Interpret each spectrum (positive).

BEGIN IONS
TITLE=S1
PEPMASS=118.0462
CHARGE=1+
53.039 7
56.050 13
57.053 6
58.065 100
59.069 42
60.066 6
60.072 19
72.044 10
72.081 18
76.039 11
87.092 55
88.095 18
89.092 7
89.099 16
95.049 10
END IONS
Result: Unassigned. RT = 6.6 min

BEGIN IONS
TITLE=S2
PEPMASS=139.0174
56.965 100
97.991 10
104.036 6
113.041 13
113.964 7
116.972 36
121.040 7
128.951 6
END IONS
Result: Likely inorganic or metal-containing ion. RT = 6.7 min

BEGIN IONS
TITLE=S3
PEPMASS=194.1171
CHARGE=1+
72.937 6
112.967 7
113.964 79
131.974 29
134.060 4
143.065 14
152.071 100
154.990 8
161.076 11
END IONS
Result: C11H16NO2+; most likely C11H15NO2 as [M+H]+. No structure assigned. Some main peaks are unassigned, so the spectrum may be mixed. RT = 6.4 min

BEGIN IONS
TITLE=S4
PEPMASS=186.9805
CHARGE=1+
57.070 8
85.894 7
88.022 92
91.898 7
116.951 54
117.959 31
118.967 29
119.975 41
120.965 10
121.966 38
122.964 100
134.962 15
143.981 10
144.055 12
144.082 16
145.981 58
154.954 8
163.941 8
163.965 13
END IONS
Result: Likely inorganic or metal-containing ion. RT = 6.6 min

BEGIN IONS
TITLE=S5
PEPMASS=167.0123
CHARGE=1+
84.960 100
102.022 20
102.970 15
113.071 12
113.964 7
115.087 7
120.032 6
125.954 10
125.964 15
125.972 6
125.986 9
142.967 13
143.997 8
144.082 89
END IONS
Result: Likely calcium adduct ion: CaC5H7N2O2+. RT = 6.4 min

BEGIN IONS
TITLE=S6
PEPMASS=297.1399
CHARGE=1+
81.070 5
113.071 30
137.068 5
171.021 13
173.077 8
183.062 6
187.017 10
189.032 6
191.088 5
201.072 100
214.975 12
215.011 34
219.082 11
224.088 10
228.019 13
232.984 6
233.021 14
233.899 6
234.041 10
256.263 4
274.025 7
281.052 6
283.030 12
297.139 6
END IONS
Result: Likely metal adduct ion. RT = 6.7 min

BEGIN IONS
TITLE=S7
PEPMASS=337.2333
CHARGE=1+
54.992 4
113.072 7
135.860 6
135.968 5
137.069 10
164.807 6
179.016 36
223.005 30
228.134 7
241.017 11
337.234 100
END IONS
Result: Tentative composition C18H34NaO4+. Another ion of the same compound would help confirm this. RT = 6.7 min

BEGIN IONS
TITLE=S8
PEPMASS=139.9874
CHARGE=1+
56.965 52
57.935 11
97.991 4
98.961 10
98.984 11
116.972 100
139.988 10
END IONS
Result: Likely inorganic or metal-containing ion. RT = 6.7 min

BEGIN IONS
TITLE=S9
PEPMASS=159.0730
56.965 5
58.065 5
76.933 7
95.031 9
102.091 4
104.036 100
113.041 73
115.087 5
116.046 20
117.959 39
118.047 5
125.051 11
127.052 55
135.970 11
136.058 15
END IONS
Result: Low-mass fragments fit 58.065 C3H8N+. RT = 6.5 min

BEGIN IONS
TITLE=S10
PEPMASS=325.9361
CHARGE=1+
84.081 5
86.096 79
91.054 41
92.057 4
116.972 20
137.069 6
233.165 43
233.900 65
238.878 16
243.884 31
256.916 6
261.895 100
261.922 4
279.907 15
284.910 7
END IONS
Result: Likely inorganic or metal-containing ion. RT = 6.6 min

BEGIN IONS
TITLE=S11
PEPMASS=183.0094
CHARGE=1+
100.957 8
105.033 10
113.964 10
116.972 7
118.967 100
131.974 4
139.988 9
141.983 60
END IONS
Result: Likely inorganic or metal-containing ion. RT = 6.4 min

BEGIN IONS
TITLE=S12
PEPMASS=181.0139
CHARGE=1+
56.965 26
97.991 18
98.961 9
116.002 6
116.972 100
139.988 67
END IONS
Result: Likely inorganic or metal-containing ion. RT = 6.6 min

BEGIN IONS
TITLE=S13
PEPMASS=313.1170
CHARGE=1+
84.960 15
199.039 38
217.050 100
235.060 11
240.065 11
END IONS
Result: Candidate ion formulas, none certain: C17H17N2O4+ (64% of fragment height). If right, neutral C17H16N2O4, [M+H]+. Assuming C17H17N2O4+: fragment formulas: 240.065 C14H10NO3+, 217.050 C12H9O4+, 199.039 C12H7O3+. RT = 6.4 min

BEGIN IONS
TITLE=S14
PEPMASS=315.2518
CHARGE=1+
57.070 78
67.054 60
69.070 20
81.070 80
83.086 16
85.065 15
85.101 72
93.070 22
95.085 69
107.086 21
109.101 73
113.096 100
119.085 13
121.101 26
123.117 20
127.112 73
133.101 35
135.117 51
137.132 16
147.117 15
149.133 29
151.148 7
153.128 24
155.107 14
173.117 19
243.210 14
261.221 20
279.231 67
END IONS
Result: A weak lead: FA 18:1;O2, C18H34O4, [M+H]+. RT = 6.6 min.
Fragment ions: 57.070 C4H9+; 67.054 C5H7+; 69.070 C5H9+; 81.070 C6H9+; 83.086 C6H11+; 85.065 C5H9O+; 85.101 C6H13+; 93.070 C7H9+; 95.085 C7H11+; 107.086 C8H11+; 109.101 C8H13+; 113.096 C7H13O+; 119.085 C9H11+; 121.101 C9H13+; 123.117 C9H15+; 127.112 C8H15O+; 133.101 C10H13+; 135.117 C10H15+; 137.132 C10H17+; 147.117 C11H15+; 149.133 C11H17+; 151.148 C11H19+; 153.128 C10H17O+; 155.107 C9H15O2+; 173.117 C9H17O3+; 243.210 C18H27+ loss of H8O4; 261.221 C18H29O+ loss of 3 H2O; 279.231 C18H31O2+ loss of 2 H2O

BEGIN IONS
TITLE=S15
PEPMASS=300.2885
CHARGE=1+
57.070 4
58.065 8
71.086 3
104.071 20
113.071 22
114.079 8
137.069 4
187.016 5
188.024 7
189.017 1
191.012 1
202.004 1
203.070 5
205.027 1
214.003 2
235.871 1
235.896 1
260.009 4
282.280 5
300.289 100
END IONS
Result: Tentative composition C18H38NO2+. RT = 6.3 min

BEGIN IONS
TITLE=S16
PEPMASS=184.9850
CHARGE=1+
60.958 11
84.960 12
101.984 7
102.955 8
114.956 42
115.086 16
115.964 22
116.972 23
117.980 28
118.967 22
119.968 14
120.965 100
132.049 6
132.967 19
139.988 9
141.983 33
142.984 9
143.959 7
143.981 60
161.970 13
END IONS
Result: Likely inorganic or metal-containing ion. RT = 6.6 min

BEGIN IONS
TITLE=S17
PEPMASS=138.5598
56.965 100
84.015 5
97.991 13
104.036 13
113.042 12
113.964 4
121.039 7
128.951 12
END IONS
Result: Likely inorganic or metal-containing ion. A better scan would help confirm this. RT = 6.5 min

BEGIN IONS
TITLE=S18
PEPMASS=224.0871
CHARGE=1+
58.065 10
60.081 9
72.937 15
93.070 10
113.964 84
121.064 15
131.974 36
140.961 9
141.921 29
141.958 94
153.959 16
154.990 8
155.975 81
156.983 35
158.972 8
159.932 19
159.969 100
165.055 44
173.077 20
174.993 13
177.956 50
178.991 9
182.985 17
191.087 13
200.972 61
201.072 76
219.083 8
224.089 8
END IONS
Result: Low-mass fragments fit 93.070 C7H9+, 58.065 C3H8N+. RT = 6.7 min

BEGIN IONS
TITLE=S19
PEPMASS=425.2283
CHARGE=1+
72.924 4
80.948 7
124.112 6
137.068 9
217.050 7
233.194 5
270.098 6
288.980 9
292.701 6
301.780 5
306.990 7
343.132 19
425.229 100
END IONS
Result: Tentative composition C24H34NaO5+. A better scan would help confirm this. RT = 6.3 min

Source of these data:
Acquired on: Q Exactive
Method: LC-MS/MS, Q Exactive, DDA
Run type: blank
Title: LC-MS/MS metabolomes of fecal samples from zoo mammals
Tags: Feces
